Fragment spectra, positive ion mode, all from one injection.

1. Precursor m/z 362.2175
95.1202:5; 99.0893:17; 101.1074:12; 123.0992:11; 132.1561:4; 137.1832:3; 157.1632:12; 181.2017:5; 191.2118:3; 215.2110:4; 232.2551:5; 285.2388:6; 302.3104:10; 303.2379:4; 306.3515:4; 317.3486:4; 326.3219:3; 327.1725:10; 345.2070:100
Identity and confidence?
Composition C17H32NO7+; not identified further. This scan alone may not settle the call. RT = 633 s

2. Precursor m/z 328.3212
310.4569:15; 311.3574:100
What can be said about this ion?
Composition C20H42NO2+; not identified further. This scan alone may not settle the call. Some main peaks are unassigned, so the spectrum may be mixed. RT = 657 s

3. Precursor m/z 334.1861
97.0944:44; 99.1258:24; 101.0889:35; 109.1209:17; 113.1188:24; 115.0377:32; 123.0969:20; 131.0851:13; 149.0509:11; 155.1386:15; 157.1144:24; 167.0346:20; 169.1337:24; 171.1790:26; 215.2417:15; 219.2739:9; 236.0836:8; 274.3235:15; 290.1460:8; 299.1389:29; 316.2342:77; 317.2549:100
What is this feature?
Fragments with one fitting formula: 169.1337 C9H17N2O+, 131.0851 C10H11+. RT = 614 s

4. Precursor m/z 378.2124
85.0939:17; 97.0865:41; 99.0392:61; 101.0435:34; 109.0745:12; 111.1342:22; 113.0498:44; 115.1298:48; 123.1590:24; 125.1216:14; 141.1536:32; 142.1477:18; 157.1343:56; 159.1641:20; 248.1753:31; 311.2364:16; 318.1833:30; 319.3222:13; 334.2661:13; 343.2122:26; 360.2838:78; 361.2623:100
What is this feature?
Fragments with one fitting formula: 157.1343 C8H17N2O+. RT = 610 s

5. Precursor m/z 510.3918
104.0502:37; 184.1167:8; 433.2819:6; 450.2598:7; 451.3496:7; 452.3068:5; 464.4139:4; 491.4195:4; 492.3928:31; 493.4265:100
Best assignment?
Tentative composition C26H57NO6P+. This scan alone may not settle the call. RT = 607 s

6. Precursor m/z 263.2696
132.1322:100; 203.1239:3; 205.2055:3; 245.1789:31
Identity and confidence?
Tentative composition C14H35N2O2+. This scan alone may not settle the call. Some main peaks are unassigned, so the spectrum may be mixed. RT = 619 s

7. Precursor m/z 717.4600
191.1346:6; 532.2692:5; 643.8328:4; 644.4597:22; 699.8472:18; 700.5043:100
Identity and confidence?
Tentative composition C42H61N4O6+. This scan alone may not settle the call. Some main peaks are unassigned, so the spectrum may be mixed. RT = 650 s

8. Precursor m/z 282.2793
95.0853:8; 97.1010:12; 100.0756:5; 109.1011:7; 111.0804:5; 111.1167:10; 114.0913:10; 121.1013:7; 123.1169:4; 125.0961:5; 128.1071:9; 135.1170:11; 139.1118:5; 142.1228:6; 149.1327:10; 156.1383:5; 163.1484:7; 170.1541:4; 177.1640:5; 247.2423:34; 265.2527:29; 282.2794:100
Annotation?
A weak lead: FA 18:1 amide, C18H35NO, [M+H]+. (p = 0.50). RT = 588 s.
Peaks: m/z 282.2794 precursor; m/z 265.2527 C18H33O+ loss of NH3; m/z 247.2423 C18H31+ loss of H2O + NH3; m/z 170.1541 C10H20NO+; m/z 156.1383 C9H18NO+; m/z 149.1327 C11H17+; m/z 142.1228 C8H16NO+; m/z 139.1118 C9H15O+; m/z 135.1170 C10H15+; m/z 128.1071 C7H14NO+; m/z 125.0961 C8H13O+; m/z 123.1169 C9H15+; m/z 121.1013 C9H13+; m/z 114.0913 C6H12NO+; m/z 111.1167 C8H15+; m/z 111.0804 C7H11O+; m/z 109.1011 C8H13+; m/z 100.0756 C5H10NO+; m/z 97.1010 C7H13+; m/z 95.0853 C7H11+

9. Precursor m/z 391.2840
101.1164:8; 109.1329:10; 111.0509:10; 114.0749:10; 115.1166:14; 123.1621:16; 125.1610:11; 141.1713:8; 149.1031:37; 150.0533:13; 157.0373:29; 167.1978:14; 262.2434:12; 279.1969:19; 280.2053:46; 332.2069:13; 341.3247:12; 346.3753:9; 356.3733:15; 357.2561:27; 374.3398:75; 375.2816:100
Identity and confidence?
Tentative composition C24H39O4+. RT = 651 s

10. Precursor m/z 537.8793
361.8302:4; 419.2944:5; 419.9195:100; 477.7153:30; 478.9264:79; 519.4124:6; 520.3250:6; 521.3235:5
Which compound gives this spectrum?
Reads as inorganic or metal-containing ion. This scan alone may not settle the call. (p = 0.78). RT = 666 s

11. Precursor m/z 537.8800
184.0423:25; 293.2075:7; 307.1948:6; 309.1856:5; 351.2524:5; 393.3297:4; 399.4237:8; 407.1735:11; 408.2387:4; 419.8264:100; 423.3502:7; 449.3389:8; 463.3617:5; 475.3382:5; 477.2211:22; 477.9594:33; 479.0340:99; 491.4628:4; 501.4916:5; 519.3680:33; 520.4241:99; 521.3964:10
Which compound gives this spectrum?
Reads as inorganic or metal-containing ion. This scan alone may not settle the call. (p = 0.78). RT = 587 s

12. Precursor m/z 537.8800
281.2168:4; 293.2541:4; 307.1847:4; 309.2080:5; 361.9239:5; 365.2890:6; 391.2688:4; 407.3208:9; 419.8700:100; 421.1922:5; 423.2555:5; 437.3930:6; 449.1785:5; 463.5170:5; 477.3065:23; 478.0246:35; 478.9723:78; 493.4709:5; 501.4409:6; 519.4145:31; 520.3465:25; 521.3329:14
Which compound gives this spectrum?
Reads as inorganic or metal-containing ion. This scan alone may not settle the call. (p = 0.78). RT = 637 s

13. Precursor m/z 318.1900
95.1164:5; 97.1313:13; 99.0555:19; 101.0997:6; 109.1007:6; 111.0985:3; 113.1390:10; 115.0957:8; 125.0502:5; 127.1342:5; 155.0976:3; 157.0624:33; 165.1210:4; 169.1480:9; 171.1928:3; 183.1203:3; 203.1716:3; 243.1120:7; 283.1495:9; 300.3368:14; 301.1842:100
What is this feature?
Composition C15H28NO6+; not identified further. This scan alone may not settle the call. Some main peaks are unassigned, so the spectrum may be mixed. RT = 598 s

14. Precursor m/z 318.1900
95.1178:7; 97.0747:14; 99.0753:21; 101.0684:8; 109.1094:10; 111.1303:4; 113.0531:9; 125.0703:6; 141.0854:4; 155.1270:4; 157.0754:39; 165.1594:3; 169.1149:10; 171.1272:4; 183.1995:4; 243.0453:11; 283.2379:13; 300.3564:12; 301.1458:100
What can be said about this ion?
Composition C15H28NO6+; not identified further. This scan alone may not settle the call. Some main peaks are unassigned, so the spectrum may be mixed. RT = 635 s

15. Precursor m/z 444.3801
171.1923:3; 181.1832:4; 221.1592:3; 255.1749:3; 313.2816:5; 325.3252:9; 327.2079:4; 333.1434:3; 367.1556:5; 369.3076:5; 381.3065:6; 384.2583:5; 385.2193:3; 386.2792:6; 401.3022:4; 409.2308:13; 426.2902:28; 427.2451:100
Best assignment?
Reads as siloxane background ion. This scan alone may not settle the call. (p = 0.93). RT = 596 s

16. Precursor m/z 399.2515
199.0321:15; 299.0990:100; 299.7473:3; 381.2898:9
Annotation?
Composition C18H40O7P+; not identified further. This scan alone may not settle the call. Some main peaks are unassigned, so the spectrum may be mixed. RT = 609 s

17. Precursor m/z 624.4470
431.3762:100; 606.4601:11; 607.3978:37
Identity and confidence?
Tentative composition C35H62NO8+. Class: Prenol lipids. This scan alone may not settle the call. (p = 0.90). RT = 592 s.
Peaks: m/z 431.3762 C28H49NO2+•

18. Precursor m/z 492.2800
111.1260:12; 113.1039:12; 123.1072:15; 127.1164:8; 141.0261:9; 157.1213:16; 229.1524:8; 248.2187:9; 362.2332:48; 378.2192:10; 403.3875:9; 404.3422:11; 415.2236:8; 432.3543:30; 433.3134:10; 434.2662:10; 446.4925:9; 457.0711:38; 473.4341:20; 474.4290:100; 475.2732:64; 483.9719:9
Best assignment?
Composition C23H42NO10+; not identified further. This scan alone may not settle the call. RT = 604 s

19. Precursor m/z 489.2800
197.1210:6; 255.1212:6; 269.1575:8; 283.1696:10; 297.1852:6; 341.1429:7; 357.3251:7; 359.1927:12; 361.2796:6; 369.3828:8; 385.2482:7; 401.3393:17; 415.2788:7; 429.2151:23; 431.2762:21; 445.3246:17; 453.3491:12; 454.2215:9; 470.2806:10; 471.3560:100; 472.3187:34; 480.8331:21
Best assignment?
Tentative composition C26H42NaO7+. This scan alone may not settle the call. RT = 589 s

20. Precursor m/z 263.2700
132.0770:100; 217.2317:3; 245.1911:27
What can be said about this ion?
Tentative composition C14H35N2O2+. This scan alone may not settle the call. Some main peaks are unassigned, so the spectrum may be mixed. RT = 660 s

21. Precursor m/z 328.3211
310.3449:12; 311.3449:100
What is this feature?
Composition C20H42NO2+; not identified further. This scan alone may not settle the call. Some main peaks are unassigned, so the spectrum may be mixed. RT = 666 s

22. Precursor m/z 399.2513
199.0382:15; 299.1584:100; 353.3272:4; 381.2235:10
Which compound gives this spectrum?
Composition C18H40O7P+; not identified further. This scan alone may not settle the call. Some main peaks are unassigned, so the spectrum may be mixed. RT = 640 s

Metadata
Organism: Homo sapiens
Acquired on: LTQ Velos ETD
Study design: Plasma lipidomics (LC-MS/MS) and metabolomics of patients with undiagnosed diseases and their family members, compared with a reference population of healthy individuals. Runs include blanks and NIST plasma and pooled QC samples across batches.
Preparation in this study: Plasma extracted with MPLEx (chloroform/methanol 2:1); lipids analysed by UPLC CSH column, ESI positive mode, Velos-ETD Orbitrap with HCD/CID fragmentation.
Sample metadata: clinical group: undiagnosed disease network participant (proband or relative); material: blood plasma; method: LC-MS/MS lipidomics, positive mode
Project: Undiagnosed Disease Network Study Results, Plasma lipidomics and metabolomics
